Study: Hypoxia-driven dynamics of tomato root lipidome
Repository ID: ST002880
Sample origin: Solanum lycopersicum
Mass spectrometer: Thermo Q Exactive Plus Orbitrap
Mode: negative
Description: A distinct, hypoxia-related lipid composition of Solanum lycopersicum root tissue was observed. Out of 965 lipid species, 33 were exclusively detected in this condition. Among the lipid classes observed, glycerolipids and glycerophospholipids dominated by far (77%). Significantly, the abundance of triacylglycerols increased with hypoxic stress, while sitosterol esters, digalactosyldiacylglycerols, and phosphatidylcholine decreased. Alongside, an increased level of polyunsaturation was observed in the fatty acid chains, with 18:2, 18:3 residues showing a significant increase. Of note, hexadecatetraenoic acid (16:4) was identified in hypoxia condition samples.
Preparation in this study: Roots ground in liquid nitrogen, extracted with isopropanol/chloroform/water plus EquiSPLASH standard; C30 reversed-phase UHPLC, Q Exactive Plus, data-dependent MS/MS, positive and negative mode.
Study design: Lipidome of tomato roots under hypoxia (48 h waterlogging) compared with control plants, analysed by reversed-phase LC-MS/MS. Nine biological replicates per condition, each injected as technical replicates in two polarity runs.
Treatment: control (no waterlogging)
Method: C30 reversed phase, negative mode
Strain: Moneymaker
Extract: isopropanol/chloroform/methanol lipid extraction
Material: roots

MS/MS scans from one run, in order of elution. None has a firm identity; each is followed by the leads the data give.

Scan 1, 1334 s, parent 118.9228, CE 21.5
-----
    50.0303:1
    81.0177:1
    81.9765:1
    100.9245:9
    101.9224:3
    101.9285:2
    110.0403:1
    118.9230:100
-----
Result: Reads as inorganic or metal-containing ion. The spectrum may be mixed.

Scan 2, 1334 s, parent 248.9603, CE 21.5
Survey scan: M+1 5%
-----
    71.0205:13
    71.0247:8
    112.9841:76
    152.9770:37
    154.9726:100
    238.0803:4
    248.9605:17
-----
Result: Reads as inorganic or metal-containing ion.

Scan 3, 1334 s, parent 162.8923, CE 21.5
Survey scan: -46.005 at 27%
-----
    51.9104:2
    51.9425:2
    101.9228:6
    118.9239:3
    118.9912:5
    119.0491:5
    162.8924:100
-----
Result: Reads as inorganic or metal-containing ion. This scan alone may not settle the call.

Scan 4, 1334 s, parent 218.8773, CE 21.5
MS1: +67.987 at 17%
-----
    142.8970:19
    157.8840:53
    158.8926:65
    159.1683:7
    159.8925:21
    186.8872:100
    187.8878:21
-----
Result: Reads as inorganic or metal-containing ion.

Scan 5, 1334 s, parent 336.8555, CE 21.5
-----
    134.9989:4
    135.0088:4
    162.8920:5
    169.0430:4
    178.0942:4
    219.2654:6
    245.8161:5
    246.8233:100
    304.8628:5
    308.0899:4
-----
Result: Reads as inorganic or metal-containing ion.

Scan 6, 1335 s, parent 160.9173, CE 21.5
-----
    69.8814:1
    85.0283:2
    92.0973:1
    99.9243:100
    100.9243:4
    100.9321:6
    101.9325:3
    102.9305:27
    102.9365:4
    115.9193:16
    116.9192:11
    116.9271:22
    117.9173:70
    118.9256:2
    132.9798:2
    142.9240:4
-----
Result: Reads as inorganic or metal-containing ion. The spectrum may be mixed.

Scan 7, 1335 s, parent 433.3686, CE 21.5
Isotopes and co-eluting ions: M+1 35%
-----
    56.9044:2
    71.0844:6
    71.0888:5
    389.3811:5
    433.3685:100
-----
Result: Ion formula C28H49O3-; adduct and structure open. This scan alone may not settle the call.

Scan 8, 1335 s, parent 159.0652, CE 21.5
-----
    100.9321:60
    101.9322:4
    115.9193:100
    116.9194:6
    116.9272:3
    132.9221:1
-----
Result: Reads as inorganic or metal-containing ion. The spectrum may be mixed.
